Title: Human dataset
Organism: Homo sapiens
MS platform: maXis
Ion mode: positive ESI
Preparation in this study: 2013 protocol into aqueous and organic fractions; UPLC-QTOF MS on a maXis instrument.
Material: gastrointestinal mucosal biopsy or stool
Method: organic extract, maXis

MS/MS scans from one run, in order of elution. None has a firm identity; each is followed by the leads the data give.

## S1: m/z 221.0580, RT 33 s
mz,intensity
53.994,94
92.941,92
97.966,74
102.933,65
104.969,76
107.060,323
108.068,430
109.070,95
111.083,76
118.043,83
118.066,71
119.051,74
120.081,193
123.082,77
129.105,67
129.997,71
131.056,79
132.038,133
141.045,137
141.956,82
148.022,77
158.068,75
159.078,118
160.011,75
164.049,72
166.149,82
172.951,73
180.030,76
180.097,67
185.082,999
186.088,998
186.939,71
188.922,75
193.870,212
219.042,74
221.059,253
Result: Ion C10H10ClN4+, likely [M+H]+ of C10H9ClN4; structure open.
Peak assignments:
- m/z 107.060 C6H7N2+
- m/z 120.081 C8H10N+
- m/z 185.082 C10H9N4+
- m/z 221.059 C10H10ClN4+ precursor

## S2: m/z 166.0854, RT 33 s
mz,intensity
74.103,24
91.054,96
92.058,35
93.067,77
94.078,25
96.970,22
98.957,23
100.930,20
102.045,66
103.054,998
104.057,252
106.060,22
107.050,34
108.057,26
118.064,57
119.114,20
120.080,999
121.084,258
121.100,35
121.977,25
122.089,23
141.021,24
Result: [M+H]+ of C9H11NO2; best candidate, uncertain: Phenylalanine, NC(Cc1ccccc1)C(=O)O.
Structure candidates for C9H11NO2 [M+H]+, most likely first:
- Phenylalanine, NC(Cc1ccccc1)C(=O)O (66%)
- not listed (34%)
Peak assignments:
- m/z 91.054 C7H7+
- m/z 103.054 C8H7+
- m/z 118.064 C8H8N+
- m/z 120.080 C8H10N+

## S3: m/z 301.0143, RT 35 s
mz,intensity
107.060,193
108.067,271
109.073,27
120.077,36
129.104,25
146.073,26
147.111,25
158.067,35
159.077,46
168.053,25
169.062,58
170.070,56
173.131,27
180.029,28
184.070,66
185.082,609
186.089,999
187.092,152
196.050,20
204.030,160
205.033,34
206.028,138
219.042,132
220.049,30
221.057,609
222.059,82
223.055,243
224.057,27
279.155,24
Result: Precursor loses SO3 to 221.057. Candidate ion formulas, none certain: C10H10ClN4O3S+ (score 0.15, explains 73%).

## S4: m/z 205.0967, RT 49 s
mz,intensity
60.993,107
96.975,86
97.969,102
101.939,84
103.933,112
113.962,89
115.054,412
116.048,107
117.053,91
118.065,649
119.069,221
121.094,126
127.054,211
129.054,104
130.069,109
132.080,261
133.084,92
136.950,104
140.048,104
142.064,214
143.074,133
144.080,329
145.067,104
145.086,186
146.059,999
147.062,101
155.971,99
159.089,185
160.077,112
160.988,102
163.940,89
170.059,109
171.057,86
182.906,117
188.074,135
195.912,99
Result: [M+H]+ of C11H12N2O2; best candidate, uncertain: Tryptophan, NC(Cc1c[nH]c2ccccc12)C(=O)O.
Structure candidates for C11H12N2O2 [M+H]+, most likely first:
- Tryptophan, NC(Cc1c[nH]c2ccccc12)C(=O)O (58%)
- not listed (42%)
Peak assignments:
- m/z 115.054 C9H7+
- m/z 116.048 C8H6N+
- m/z 118.065 C8H8N+
- m/z 127.054 C10H7+
- m/z 132.080 C9H10N+
- m/z 142.064 C10H8N+
- m/z 144.080 C10H10N+
- m/z 146.059 C9H8NO+
- m/z 160.077 C10H10NO+
- m/z 170.059 C11H8NO+

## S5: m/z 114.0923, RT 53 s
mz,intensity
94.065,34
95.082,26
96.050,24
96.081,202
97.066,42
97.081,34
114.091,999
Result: Precursor loses NH3 to 97.066, H2O to 96.081. Small ions: 96.081 C6H10N+.

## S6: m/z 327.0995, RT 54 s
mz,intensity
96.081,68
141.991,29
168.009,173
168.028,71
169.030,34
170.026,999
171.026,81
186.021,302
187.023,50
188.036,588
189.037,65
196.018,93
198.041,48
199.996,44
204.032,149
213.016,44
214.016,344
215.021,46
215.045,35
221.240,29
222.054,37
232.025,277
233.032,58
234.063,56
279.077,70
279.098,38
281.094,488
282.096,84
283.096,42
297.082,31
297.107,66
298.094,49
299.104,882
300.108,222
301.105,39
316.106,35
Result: Precursor loses CO to 299.104, CH2O2 to 281.094. Candidate ion formulas, none certain: C14H19N2O5S+ (score 0.75, explains 86%). Top candidate: [M+H]+ of C14H18N2O5S. Assuming C14H19N2O5S+: assigned ions: 299.104 C13H19N2O4S+, 281.094 C13H17N2O3S+, 279.077 C13H15N2O3S+, 232.025 C8H10NO5S+, 214.016 C8H8NO4S+, 204.032 C7H10NO4S+, 198.041 C5H12NO5S+, 189.037 C11H9OS+, 188.036 C7H10NO3S+, 186.021 C7H8NO3S+, 171.026 C11H7S+, 170.026 C7H8NO2S+, 168.028 C7H6NO4+, 96.081 C6H10N+.

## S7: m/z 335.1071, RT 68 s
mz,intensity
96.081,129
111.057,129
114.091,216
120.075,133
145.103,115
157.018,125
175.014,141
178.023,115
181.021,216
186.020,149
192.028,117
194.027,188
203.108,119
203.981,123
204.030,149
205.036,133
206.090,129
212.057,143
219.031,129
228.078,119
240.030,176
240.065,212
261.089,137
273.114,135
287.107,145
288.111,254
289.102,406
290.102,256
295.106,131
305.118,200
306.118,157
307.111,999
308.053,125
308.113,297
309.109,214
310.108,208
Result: Precursor loses CO to 307.111, CH2O2 to 289.102. Small ions: 96.081 C6H10N+.

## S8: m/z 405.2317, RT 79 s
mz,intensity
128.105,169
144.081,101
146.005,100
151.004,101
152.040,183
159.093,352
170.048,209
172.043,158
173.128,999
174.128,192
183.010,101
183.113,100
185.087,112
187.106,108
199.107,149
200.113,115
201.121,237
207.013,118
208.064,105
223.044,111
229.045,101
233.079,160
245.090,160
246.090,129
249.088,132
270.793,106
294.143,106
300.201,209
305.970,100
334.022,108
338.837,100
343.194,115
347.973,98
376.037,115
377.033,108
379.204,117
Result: Small ions: 174.128 C12H16N+, 144.081 C10H10N+.

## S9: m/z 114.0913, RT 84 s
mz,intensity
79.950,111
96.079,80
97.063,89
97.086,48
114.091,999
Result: Tentative composition C6H12NO+. This scan alone may not settle the call.

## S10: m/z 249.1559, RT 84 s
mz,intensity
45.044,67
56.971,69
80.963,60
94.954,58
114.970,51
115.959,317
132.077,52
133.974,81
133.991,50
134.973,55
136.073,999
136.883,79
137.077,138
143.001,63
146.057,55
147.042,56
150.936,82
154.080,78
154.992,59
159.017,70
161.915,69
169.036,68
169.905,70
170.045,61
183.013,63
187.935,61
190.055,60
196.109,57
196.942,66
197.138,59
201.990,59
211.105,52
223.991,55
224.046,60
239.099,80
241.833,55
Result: Tentative composition C12H22N2NaO2+. Another ion of the same compound would help confirm this.
Peak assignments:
- m/z 132.077 C7H11NNa+
- m/z 136.073 C6H11NNaO+
- m/z 146.057 C7H9NNaO+
- m/z 147.042 C7H8NaO2+

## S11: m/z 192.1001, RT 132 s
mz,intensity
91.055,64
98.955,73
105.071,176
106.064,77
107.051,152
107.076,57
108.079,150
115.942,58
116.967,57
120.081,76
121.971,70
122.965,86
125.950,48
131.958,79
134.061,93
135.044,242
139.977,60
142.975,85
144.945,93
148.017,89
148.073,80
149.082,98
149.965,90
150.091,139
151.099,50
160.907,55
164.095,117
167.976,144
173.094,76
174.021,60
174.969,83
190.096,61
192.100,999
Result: Ion formula C11H14NO2+; adduct and structure open. This scan alone may not settle the call.

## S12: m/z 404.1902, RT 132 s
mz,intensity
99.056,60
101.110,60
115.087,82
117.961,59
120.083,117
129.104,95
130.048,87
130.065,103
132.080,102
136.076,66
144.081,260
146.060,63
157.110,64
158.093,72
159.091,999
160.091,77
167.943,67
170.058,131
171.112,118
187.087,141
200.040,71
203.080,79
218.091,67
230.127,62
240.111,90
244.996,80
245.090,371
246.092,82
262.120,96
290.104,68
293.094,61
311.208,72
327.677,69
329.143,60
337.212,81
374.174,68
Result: Tentative composition C19H26N5O5+. This scan alone may not settle the call.
Peak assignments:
- m/z 99.056 C4H7N2O+
- m/z 115.087 C5H11N2O+
- m/z 130.065 C9H8N+
- m/z 132.080 C9H10N+
- m/z 136.076 C8H10NO+
- m/z 144.081 C10H10N+
- m/z 146.060 C9H8NO+
- m/z 159.091 C10H11N2+
- m/z 171.112 C8H15N2O2+
- m/z 187.087 C11H11N2O+
- m/z 200.040 C5H6N5O4+
- m/z 218.091 C11H12N3O2+
- m/z 230.127 C13H16N3O+
- m/z 240.111 C14H14N3O+

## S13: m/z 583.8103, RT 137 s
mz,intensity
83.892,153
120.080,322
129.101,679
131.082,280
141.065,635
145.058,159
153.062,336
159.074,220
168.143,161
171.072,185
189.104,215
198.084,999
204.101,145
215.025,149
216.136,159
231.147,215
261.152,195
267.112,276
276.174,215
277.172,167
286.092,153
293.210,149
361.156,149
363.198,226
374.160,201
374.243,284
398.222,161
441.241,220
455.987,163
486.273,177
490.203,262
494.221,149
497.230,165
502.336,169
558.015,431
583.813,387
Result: Small ions: 120.080 C8H10N+. Commonly read as 120.080 (phenylalanine immonium), though other structures fit.

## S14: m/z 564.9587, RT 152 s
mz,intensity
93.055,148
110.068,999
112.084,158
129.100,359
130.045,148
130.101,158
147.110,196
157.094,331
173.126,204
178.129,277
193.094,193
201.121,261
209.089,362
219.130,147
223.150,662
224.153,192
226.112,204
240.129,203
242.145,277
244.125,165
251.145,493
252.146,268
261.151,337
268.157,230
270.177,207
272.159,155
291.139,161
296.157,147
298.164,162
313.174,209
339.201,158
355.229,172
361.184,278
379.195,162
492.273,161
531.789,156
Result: Small ions: 93.055 C3H9O3+.

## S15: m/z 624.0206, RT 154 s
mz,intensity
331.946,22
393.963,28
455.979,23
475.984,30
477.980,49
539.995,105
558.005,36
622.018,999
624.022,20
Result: Reads as inorganic or metal-containing ion.

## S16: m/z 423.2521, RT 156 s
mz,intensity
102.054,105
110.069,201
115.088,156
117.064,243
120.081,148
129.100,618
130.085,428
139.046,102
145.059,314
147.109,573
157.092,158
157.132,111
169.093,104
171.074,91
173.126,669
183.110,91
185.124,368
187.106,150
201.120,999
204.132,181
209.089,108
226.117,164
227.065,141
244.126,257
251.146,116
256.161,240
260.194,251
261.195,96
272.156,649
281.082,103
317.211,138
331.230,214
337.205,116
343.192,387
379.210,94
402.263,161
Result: Small ions: 145.059 C5H9N2O3+, 120.081 C8H10N+, 115.088 C5H11N2O+, 102.054 C4H8NO2+.
